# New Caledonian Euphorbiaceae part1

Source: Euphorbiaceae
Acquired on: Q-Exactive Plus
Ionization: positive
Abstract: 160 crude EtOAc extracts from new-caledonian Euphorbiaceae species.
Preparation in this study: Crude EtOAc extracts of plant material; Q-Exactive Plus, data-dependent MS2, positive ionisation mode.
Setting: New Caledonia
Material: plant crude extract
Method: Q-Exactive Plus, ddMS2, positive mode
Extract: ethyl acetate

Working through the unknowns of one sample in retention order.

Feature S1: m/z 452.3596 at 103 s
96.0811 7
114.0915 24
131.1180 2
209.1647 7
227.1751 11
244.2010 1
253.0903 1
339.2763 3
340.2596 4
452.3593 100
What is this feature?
By mass alone: 114.0915 C6H12NO+, 96.0811 C6H10N+. No confident formula. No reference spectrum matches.

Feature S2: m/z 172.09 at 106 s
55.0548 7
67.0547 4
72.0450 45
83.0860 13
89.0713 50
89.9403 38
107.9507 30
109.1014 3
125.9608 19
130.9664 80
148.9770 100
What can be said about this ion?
By mass alone: 83.0860 C6H11+, 55.0548 C4H7+. No confident formula. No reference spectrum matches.

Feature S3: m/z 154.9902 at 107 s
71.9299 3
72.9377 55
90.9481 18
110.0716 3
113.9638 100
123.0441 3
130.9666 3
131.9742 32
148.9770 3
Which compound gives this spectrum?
Likely inorganic or metal-containing ion. Estimated probability 0.80.

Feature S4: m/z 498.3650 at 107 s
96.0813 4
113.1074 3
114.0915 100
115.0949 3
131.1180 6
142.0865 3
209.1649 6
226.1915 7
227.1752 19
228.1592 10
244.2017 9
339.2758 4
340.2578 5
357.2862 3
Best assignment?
By mass alone: 131.1180 C6H15N2O+, 114.0915 C6H12NO+. No confident formula. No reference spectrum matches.

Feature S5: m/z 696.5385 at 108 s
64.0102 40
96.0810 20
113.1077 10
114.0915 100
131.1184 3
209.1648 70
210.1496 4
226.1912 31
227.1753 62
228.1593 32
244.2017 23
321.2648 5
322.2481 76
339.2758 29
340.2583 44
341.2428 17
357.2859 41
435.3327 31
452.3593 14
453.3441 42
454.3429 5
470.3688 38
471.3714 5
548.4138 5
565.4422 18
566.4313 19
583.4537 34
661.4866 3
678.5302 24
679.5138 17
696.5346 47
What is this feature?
By mass alone: 114.0915 C6H12NO+, 113.1077 C6H13N2+, 96.0810 C6H10N+. No confident formula. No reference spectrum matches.

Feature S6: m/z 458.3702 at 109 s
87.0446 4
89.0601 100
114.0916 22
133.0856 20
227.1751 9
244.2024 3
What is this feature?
By mass alone: 114.0916 C6H12NO+, 89.0601 C4H9O2+. No confident formula. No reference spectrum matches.

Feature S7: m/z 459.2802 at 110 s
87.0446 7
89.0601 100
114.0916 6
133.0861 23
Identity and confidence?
By mass alone: 114.0916 C6H12NO+, 89.0601 C4H9O2+, 87.0446 C4H7O2+. No confident formula. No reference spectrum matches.

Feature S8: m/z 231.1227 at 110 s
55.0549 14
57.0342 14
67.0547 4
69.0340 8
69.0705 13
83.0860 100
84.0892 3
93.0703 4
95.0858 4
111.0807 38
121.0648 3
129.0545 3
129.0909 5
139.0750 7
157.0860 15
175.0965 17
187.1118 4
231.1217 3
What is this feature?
By mass alone: 111.0807 C7H11O+, 83.0860 C6H11+, 69.0705 C5H9+, 69.0340 C4H5O+, 57.0342 C3H5O+, 55.0549 C4H7+. No confident formula. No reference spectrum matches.

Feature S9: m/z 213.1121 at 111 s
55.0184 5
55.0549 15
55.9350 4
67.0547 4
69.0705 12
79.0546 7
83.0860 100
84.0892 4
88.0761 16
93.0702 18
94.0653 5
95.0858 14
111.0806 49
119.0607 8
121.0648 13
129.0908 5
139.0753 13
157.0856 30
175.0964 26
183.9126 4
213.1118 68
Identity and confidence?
By mass alone: 119.0607 C7H7N2+, 111.0806 C7H11O+, 95.0858 C7H11+, 94.0653 C6H8N+, 93.0702 C7H9+, 88.0761 C4H10NO+, 83.0860 C6H11+, 79.0546 C6H7+, 69.0705 C5H9+, 55.0549 C4H7+. No confident formula. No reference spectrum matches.

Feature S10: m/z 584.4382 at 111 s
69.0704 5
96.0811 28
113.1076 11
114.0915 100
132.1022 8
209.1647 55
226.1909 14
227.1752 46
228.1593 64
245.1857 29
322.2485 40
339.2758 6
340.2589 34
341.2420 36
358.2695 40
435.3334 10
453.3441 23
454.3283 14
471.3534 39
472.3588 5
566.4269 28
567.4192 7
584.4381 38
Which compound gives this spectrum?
By mass alone: 132.1022 C6H14NO2+, 114.0915 C6H12NO+, 113.1076 C6H13N2+, 96.0811 C6H10N+. No confident formula. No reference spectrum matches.

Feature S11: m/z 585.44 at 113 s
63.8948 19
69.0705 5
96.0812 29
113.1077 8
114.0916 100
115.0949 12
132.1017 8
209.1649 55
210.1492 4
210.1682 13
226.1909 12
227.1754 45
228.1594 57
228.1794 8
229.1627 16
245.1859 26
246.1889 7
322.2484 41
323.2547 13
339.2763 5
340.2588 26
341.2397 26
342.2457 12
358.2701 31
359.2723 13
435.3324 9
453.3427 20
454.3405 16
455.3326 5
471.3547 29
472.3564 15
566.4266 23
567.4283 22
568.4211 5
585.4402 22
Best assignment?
Tentatively NCCCCCC(=O)NCCCCCC(=O)NCCCCCC(=O)NCCCCCC(=O)NCCCCCC(=O)O (C30H57N5O6, [M+H]+). The selected precursor is its M+1 isotope peak. Estimated probability 0.69.

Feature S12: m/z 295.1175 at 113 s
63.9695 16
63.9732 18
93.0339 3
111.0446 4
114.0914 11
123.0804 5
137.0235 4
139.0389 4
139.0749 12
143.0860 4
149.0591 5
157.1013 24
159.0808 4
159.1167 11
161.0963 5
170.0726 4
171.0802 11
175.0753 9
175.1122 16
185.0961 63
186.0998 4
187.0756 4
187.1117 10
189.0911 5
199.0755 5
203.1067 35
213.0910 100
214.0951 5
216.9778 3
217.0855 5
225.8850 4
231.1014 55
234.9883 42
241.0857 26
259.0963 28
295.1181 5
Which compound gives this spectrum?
By mass alone: 157.1013 C12H13+. No confident formula. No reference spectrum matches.

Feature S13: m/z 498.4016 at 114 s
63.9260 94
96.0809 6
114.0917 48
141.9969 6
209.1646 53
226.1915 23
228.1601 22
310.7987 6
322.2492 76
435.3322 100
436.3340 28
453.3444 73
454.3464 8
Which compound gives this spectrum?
By mass alone: 114.0917 C6H12NO+, 96.0809 C6H10N+. No confident formula. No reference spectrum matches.

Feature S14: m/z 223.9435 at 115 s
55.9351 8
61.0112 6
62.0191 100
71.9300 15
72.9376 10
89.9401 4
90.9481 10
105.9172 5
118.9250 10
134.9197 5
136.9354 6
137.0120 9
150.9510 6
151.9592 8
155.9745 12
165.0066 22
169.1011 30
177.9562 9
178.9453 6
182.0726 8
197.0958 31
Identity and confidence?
Likely inorganic or metal-containing ion. Estimated probability 0.80.

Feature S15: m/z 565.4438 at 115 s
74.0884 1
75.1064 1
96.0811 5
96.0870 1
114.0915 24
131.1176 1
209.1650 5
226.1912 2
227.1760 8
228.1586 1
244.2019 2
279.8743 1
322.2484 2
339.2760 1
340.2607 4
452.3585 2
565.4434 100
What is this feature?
By mass alone: 114.0915 C6H12NO+, 96.0811 C6H10N+. No confident formula. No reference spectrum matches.

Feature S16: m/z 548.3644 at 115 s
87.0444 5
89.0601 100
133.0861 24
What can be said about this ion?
By mass alone: 89.0601 C4H9O2+, 87.0444 C4H7O2+. No confident formula. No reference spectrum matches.
